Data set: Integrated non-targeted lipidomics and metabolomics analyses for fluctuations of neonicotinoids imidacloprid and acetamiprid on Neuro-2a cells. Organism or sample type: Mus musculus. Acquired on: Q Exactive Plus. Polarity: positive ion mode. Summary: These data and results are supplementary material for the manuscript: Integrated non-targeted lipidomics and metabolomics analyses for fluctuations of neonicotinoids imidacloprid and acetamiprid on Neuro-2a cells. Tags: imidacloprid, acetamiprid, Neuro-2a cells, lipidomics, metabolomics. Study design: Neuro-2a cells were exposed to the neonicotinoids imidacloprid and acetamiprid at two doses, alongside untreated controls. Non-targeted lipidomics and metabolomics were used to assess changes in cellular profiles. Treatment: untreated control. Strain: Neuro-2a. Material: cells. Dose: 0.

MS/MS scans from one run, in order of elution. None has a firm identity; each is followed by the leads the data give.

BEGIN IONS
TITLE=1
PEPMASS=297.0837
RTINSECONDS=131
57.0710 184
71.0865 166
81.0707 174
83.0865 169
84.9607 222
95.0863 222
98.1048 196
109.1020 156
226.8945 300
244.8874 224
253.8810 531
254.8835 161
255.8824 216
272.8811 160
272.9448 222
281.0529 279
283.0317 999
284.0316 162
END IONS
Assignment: Small ions: 95.0863 C7H11+, 83.0865 C6H11+, 81.0707 C6H9+, 71.0865 C5H11+.

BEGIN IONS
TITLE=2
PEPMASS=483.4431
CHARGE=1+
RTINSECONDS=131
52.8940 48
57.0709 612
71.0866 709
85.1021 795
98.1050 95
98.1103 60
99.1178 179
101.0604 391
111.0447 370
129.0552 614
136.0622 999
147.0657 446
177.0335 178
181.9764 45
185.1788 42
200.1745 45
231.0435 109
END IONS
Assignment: Composition C30H59O4+; not identified further. Class: Fatty Acyls. (p = 0.98).
Peaks: 147.0657 C6H11O4+; 129.0552 C6H9O3+; 111.0447 C6H7O2+; 101.0604 C5H9O2+; 99.1178 C7H15+; 85.1021 C6H13+; 71.0866 C5H11+; 57.0709 C4H9+

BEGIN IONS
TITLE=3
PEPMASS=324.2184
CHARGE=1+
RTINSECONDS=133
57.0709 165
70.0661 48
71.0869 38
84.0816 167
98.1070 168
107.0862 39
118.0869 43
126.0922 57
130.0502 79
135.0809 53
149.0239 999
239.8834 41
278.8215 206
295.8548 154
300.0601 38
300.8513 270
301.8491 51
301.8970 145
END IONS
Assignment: Ion formula probably C18H30NO4+. (p = 0.53).
Peaks: 149.0239 C8H5O3+; 135.0809 C9H11O+; 130.0502 C5H8NO3+; 126.0922 C7H12NO+; 118.0869 C5H12NO2+; 84.0816 C5H10N+; 70.0661 C4H8N+; 57.0709 C4H9+

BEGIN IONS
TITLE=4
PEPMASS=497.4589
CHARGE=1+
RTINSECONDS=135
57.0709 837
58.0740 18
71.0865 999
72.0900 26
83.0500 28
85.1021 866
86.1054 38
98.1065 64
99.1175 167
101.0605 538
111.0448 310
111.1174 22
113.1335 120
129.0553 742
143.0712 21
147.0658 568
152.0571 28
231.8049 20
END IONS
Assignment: Small ions: 129.0553 C6H9O3+, 113.1335 C8H17+, 111.0448 C6H7O2+, 101.0605 C5H9O2+, 99.1175 C7H15+, 85.1021 C6H13+, 71.0865 C5H11+.

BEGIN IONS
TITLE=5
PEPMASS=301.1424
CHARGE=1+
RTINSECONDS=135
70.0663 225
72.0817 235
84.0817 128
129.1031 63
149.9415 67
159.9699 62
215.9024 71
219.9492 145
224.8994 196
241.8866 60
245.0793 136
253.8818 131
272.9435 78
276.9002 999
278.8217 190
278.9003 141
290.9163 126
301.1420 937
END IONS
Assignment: Neutral losses: C4H8 to 245.0793. Small ions: 129.1031 C6H13N2O+, 84.0817 C5H10N+, 72.0817 C4H10N+.

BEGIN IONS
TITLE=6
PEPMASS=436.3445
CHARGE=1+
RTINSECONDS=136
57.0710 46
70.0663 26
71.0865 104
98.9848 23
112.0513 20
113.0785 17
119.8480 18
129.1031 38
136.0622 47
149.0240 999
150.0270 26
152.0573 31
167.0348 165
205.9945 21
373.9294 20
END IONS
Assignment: Likely formula C26H42O4 ([M+NH4]+, ion C26H46NO4+). (p = 0.92).
Chance of each structure for C26H42O4 [M+NH4]+: Dinonyl phthalate, CCCCCCCCCOC(=O)c1ccccc1C(=O)OCCCCCCCCC: 0.11; Octyl decyl phthalate, CCCCCCCCCCOC(=O)c1ccccc1C(=O)OCCCCCCCC: 0.05; 1-O-heptyl 2-O-undecyl benzene-1,2-dicarboxylate, CCCCCCCCCCCOC(=O)c1ccccc1C(=O)OCCCCCCC: 0.04; bis(2-ethylheptyl) benzene-1,2-dicarboxylate, CCCCCC(CC)COC(=O)c1ccccc1C(=O)OCC(CC)CCCCC: 0.03; none of these: 0.77
Peaks: 167.0348 C8H7O4+; 149.0240 C8H5O3+; 71.0865 C5H11+; 57.0710 C4H9+

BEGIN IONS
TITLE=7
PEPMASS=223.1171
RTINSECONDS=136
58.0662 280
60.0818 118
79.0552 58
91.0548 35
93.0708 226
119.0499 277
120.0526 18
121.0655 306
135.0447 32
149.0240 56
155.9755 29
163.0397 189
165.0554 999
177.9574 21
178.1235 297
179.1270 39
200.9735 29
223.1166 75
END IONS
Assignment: Small ions: 121.0655 C8H9O+, 93.0708 C7H9+, 79.0552 C6H7+.

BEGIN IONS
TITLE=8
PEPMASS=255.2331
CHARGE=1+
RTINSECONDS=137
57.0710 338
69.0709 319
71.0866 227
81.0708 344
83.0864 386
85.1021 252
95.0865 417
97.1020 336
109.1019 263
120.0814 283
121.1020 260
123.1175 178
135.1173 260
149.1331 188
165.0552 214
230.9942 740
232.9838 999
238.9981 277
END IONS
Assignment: Small ions: 123.1175 C9H15+, 109.1019 C8H13+, 97.1020 C7H13+, 95.0865 C7H11+, 85.1021 C6H13+, 83.0864 C6H11+, 81.0708 C6H9+, 69.0709 C5H9+.

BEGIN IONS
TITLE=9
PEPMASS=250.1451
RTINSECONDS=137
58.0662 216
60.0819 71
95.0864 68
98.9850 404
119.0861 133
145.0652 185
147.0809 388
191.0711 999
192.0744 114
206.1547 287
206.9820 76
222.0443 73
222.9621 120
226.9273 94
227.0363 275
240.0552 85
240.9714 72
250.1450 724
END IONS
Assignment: Neutral losses: CO2 to 206.1547, C3H9N to 191.0711. Small ions: 147.0809 C10H11O+, 119.0861 C9H11+, 95.0864 C7H11+.

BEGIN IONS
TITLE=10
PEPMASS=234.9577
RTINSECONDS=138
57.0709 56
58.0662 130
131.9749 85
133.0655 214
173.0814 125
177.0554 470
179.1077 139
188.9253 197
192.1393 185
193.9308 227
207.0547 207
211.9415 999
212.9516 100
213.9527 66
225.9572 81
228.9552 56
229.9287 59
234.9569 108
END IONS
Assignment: Reads as inorganic or metal-containing ion. A better scan would help confirm this. (p = 0.78)

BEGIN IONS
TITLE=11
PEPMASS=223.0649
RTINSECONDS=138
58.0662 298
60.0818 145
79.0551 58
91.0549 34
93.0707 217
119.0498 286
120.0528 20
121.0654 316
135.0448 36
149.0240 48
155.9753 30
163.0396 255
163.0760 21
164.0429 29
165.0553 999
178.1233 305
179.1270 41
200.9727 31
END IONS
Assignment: Small ions: 121.0654 C8H9O+, 93.0707 C7H9+, 79.0551 C6H7+.

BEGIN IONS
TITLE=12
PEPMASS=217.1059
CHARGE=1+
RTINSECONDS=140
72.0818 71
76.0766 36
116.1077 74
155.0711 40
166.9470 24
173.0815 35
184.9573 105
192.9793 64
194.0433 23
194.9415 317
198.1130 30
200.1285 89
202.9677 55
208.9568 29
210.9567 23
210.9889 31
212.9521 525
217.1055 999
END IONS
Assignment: Small ions: 76.0766 C3H10NO+, 72.0818 C4H10N+.

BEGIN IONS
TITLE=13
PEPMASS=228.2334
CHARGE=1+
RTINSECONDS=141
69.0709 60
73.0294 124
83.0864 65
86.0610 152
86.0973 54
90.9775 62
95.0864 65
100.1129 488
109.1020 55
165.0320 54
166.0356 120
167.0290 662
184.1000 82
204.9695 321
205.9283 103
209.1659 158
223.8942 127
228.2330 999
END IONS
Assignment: Ion formula probably C14H30NO+. A better scan would help confirm this.

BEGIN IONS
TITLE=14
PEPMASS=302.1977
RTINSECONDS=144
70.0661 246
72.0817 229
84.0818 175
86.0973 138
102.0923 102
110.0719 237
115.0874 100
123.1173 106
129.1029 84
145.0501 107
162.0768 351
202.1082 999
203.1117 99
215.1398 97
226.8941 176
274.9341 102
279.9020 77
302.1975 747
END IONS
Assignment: Likely formula C15H27NO5 ([M+H]+, ion C15H28NO5+). A better scan would help confirm this. (p = 0.71).
Chance of each structure for C15H27NO5 [M+H]+: CC1(C)CC(OC(=O)CCC(=O)O)CC(C)(C)N1CCO: 0.46; CC1(C)CC(O)CC(C)(C)N1CCOC(=O)CCC(=O)O: 0.03; CCON1C(C)(C)CC(OC(=O)CCC(=O)O)CC1(C)C: 0.03; none of these: 0.48
Peaks: 302.1975 precursor; 202.1082 C9H16NO4+; 162.0768 C6H12NO4+; 145.0501 C6H9O4+; 123.1173 C9H15+; 102.0923 C5H12NO+; 86.0973 C5H12N+; 84.0818 C5H10N+; 72.0817 C4H10N+; 70.0661 C4H8N+

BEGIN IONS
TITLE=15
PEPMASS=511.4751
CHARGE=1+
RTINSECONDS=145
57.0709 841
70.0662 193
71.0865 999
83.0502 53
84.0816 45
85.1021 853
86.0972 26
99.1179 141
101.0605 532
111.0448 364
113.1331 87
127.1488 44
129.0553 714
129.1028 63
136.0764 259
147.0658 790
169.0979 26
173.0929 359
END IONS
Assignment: Small ions: 173.0929 C7H13N2O3+, 136.0764 C8H10NO+, 129.1028 C6H13N2O+, 129.0553 C6H9O3+, 113.1331 C8H17+, 111.0448 C6H7O2+, 101.0605 C5H9O2+, 99.1179 C7H15+, 85.1021 C6H13+, 83.0502 C5H7O+, 71.0865 C5H11+, 70.0662 C4H8N+. Possible markers: 136.0764 (tyrosine immonium), 70.0662 (proline immonium).
